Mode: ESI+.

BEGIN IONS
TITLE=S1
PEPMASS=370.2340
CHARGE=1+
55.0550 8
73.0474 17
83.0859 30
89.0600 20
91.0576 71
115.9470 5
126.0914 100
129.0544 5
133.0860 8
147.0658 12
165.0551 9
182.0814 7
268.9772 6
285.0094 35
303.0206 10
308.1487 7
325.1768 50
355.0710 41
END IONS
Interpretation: Losses from the precursor: C2H7N to 325.1768. Small ions: 126.0914 C7H12NO+, 89.0600 C4H9O2+, 83.0859 C6H11+, 55.0550 C4H7+. RT = 430 s Energy setting: 30.

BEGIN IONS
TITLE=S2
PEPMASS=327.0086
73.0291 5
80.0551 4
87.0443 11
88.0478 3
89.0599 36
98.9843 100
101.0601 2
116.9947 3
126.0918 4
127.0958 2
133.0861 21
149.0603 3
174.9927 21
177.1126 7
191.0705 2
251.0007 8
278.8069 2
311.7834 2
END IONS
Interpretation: Tentative composition C9H19Cl3O4P+. This scan alone may not settle the call. RT = 431 s Energy setting: 30.

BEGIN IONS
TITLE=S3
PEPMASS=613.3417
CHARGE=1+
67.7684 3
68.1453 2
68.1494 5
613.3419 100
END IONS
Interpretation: The ion is C26H54NaO14+. This ion alone may not settle the call. RT = 433 s Energy setting: 30.

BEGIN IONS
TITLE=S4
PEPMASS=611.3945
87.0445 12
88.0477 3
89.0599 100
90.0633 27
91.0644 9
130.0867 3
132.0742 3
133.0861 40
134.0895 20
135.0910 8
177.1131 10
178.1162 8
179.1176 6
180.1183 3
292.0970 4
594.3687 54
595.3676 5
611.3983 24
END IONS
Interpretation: Losses from the precursor: NH3 to 594.3687. Small ions: 89.0599 C4H9O2+, 87.0445 C4H7O2+. RT = 433 s Energy setting: 30.

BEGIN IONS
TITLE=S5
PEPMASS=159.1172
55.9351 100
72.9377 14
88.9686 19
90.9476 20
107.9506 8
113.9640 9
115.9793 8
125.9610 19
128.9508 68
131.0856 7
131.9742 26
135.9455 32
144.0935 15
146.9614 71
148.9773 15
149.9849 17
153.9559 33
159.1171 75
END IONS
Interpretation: The ion is C12H15+. Possibly formed in the source. Much of the strong signal is not assigned to this ion. The spectrum may be mixed. RT = 436 s Energy setting: 30.

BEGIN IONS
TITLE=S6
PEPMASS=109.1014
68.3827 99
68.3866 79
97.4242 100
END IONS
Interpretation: The ion is C8H13+. Possibly formed in the source. Much of the strong signal is not assigned to this ion. The spectrum may be mixed. RT = 436 s Energy setting: 30.

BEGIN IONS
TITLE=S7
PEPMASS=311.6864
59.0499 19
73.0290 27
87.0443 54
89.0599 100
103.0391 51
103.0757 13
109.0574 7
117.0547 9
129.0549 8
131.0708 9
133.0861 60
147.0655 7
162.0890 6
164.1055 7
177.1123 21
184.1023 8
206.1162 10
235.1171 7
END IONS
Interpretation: Small ions: 103.0757 C5H11O2+, 103.0391 C4H7O3+, 89.0599 C4H9O2+, 87.0443 C4H7O2+, 73.0290 C3H5O2+. RT = 437 s Energy setting: 30.

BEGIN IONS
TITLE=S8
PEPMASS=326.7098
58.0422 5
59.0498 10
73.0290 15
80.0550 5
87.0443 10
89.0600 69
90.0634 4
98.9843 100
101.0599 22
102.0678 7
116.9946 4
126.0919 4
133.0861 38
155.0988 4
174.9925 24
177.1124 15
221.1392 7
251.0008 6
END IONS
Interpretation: Small ions: 101.0599 C5H9O2+, 89.0600 C4H9O2+, 87.0443 C4H7O2+, 73.0290 C3H5O2+, 59.0498 C3H7O+. The spectrum may be mixed. RT = 437 s Energy setting: 30.

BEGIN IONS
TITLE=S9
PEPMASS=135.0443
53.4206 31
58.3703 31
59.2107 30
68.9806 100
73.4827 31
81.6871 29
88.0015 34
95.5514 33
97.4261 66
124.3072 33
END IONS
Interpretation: The ion is C8H7O2+. Possibly formed in the source. Much of the strong signal is not assigned to this ion. RT = 438 s Energy setting: 30.

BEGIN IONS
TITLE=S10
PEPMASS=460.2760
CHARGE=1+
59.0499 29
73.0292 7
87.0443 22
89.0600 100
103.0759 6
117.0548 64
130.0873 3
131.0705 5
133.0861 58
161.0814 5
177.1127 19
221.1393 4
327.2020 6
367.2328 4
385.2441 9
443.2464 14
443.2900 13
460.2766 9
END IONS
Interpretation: Likely COC(=O)COCCOCCOCCOCCOCCOCCOCCOCCO (C19H38O11, [M+NH4]+). Likely class: Carboxylic acids and derivatives. (p = 0.71) The spectrum may be mixed. RT = 439 s Energy setting: 30.
Possible structures for C19H38O11 [M+NH4]+ (probability): COC(=O)COCCOCCOCCOCCOCCOCCOCCOCCO, p=0.71 | O=C(O)CCOCCOCCOCCOCCOCCOCCOCCOCCO, p=0.05 | other, p=0.24

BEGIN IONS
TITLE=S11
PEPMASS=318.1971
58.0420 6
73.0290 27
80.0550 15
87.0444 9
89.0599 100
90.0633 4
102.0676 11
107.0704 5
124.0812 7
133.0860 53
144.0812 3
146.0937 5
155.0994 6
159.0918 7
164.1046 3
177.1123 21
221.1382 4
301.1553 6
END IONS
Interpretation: Likely multiply charged ion. This ion alone may not settle the call. (p = 0.90). RT = 439 s Energy setting: 30.

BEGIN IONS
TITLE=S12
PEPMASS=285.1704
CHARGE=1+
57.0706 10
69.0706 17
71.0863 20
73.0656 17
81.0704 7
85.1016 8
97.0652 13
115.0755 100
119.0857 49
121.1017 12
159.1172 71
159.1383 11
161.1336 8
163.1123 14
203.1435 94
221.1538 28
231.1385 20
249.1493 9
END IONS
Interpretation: Ion C15H25O5+, likely [M+H]+ of C15H24O5; structure open. (p = 0.75). RT = 440 s Energy setting: 30.

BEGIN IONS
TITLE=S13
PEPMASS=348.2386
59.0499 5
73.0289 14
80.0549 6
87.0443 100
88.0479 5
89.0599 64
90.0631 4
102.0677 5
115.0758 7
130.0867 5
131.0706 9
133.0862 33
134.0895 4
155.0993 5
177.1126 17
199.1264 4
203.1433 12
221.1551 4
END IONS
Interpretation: Tentative composition C17H34NO6+. (p = 0.55). RT = 441 s Energy setting: 30.

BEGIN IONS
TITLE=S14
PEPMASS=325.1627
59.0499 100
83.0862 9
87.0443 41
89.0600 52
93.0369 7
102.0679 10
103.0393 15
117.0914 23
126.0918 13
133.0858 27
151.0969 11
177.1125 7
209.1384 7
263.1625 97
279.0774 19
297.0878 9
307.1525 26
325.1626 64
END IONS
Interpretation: Losses from the precursor: H2O to 307.1525. Small ions: 126.0918 C7H12NO+, 117.0914 C6H13O2+, 103.0393 C4H7O3+, 89.0600 C4H9O2+, 87.0443 C4H7O2+, 83.0862 C6H11+, 59.0499 C3H7O+. RT = 441 s Energy setting: 30.

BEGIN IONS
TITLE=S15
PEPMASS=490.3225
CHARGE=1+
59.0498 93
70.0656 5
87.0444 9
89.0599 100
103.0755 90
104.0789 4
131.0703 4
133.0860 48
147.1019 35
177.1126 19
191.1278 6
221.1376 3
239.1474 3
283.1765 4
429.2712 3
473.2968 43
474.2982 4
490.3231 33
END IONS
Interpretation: Likely COCCOCCOCCOCCOCCOCCOCCOCCOCCOCCO (C21H44O11, [M+NH4]+). Likely class: Organooxygen compounds. (p = 0.73). RT = 443 s Energy setting: 30.
Possible structures for C21H44O11 [M+NH4]+ (probability): COCCOCCOCCOCCOCCOCCOCCOCCOCCOCCO, p=0.73 | other, p=0.27

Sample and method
Instrument: Thermo Scientific Q Exactive Plus
